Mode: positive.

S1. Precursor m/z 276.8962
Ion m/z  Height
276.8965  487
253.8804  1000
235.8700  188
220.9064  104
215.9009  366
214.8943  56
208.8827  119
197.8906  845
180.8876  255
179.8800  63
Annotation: Likely inorganic or metal-containing ion. Eluted at 0.1 min.

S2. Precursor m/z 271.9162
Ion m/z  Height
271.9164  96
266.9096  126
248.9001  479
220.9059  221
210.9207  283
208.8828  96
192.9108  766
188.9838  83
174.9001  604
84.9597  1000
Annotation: Likely inorganic or metal-containing ion. Eluted at 0.1 min.

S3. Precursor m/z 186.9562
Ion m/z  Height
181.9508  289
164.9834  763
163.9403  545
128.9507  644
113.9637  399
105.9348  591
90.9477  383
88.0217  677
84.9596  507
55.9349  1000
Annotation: Likely inorganic or metal-containing ion. Eluted at 0.1 min.

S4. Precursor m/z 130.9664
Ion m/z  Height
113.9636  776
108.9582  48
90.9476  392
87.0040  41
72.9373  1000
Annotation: Likely inorganic or metal-containing ion. Eluted at 0.2 min.

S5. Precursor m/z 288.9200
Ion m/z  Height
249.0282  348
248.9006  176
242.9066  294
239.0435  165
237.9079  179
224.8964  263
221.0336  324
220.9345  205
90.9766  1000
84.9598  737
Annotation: Likely inorganic or metal-containing ion. Eluted at 0.2 min.

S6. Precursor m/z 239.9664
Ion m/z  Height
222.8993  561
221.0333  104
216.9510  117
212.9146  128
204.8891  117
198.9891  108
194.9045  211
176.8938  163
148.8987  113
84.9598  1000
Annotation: Likely inorganic or metal-containing ion. Eluted at 0.2 min.

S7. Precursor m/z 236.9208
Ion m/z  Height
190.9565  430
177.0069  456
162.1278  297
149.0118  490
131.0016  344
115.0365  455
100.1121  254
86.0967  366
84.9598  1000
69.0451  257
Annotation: Not annotated. Eluted at 0.2 min.

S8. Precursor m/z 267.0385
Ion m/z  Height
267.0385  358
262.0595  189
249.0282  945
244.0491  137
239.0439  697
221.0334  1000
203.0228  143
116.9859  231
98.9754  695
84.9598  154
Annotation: Probably not a sample metabolite as such: calcium adduct ion, CaC7H15O8+. Eluted at 0.3 min.

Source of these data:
MS platform: Q Exactive
Study design: Mouse serum metabolomics comparing sleep-deprived mice with controls. Serum was collected at necropsy and analysed by untargeted LC-MS/MS in positive mode.
Method: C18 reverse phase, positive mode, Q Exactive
Run type: blank
Title: ONR Primary - plasma
